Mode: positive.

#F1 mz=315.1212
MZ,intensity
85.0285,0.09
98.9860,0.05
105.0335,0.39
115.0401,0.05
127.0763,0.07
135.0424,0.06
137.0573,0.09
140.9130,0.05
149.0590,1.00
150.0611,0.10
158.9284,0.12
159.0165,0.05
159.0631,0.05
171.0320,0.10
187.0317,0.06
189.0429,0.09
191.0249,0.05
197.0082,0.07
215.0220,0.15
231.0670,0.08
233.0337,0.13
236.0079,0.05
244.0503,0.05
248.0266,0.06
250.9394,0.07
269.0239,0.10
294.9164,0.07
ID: [M+H]+ of C18H18O5, probably Diethylene glycol dibenzoate, O=C(OCCOCCOC(=O)c1ccccc1)c1ccccc1. It comes off at 75 s.
Fragment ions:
- 85.0285: C4H5O2+
- 105.0335: C7H5O+ benzoyl
- 115.0401: C5H7O3+
- 127.0763: C7H11O2+
- 135.0424: C8H7O2+ (piece *COC(=O)c1ccccc1)
- 137.0573: C8H9O2+ (piece *COC(=O)c1ccccc1)
- 149.0590: C9H9O2+ (piece *CCOC(=O)c1ccccc1)
- 159.0631: C7H11O4+
Candidates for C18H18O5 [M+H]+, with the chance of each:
- Diethylene glycol dibenzoate, O=C(OCCOCCOC(=O)c1ccccc1)c1ccccc1, p=77%
- none of these, p=23%

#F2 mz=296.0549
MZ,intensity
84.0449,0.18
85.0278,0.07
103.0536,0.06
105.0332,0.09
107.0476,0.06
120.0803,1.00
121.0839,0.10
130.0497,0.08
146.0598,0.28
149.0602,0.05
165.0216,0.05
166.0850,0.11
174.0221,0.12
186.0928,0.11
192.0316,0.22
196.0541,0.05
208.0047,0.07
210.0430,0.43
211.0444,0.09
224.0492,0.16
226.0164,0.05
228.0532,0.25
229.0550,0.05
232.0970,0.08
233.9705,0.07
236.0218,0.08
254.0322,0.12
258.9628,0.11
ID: Likely calcium adduct ion: CaC10H14N3O5+. It comes off at 86 s.

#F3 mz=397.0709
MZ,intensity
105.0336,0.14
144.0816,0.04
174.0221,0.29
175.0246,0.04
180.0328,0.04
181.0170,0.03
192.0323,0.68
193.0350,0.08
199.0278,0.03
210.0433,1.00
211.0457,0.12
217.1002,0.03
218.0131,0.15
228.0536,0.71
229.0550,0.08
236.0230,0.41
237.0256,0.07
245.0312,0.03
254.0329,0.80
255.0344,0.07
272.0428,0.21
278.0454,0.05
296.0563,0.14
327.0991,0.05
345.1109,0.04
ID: Tentative formulas, best first: C16H17N2O8S+ (95% of fragment height). It comes off at 86 s.

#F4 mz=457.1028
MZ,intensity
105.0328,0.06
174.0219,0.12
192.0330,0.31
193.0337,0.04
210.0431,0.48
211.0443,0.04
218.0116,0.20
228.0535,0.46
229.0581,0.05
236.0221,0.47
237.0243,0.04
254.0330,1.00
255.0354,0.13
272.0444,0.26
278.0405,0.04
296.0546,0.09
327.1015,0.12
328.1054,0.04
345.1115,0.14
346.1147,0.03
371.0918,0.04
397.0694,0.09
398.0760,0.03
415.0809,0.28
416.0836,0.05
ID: Tentative formulas, best first: C17H21N4O9S+ (100% of fragment height). It comes off at 87 s.

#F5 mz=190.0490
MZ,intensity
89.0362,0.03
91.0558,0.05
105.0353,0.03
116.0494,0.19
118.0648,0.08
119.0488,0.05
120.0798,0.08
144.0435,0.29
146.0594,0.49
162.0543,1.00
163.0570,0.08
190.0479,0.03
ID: [M+H]+ of C10H7NO3, probably Kynurenic acid, O=C(O)c1cc(=O)c2ccccc2[nH]1. Class: Quinolines and derivatives. It comes off at 88 s.
Fragment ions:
- 91.0558: C7H7+
- 116.0494: C8H6N+
- 118.0648: C8H8N+
- 119.0488: C8H7O+
- 144.0435: C9H6NO+
- 146.0594: C9H8NO+
- 162.0543: C9H8NO2+
- 190.0479: C10H8NO3+ precursor
Candidates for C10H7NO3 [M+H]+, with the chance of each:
- Kynurenic acid, O=C(O)c1cc(=O)c2ccccc2[nH]1, p=76%
- 8-hydroxy-2-quinolinecarboxylic acid, O=C(O)c1ccc2cccc(O)c2n1, p=5%
- none of these, p=19%

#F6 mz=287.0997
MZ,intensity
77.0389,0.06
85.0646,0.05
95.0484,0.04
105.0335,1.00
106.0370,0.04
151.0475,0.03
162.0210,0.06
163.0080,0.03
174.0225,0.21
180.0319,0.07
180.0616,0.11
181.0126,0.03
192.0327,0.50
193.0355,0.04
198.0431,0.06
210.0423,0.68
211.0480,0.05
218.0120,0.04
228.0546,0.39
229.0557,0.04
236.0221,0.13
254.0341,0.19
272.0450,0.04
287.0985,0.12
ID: Phenylacetylglutamine, NC(=O)CCC(NC(=O)Cc1ccccc1)C(=O)O; C13H16N2O4, [M+Na]+. No standard was run. Much of the strong signal is not assigned to this ion. It comes off at 94 s.

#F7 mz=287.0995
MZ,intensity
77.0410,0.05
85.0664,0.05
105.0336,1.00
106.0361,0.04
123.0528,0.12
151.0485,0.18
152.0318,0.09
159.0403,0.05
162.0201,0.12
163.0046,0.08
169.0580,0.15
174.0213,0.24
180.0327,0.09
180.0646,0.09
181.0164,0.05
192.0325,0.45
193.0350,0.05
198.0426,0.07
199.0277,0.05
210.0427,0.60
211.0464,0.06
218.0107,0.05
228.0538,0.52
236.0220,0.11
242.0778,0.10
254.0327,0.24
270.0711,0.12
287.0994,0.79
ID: Composition C13H16N2NaO4+; not identified further. A better scan would help confirm this. It comes off at 96 s.

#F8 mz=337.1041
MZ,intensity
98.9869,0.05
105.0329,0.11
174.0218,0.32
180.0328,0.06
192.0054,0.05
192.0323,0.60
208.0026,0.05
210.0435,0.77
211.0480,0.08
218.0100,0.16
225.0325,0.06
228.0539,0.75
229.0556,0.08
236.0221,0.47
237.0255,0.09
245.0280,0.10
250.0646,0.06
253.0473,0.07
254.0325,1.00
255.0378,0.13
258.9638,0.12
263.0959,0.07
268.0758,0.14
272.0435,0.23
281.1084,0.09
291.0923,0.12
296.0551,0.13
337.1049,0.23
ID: Tentative formulas, best first: C15H17N2O7+ (82% of fragment height). It comes off at 96 s.

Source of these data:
Organism: Homo sapiens
Mass spectrometer: impact
Clinical group: type 1 diabetes
Method: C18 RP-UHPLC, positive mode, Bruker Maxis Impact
Material: Urine
Data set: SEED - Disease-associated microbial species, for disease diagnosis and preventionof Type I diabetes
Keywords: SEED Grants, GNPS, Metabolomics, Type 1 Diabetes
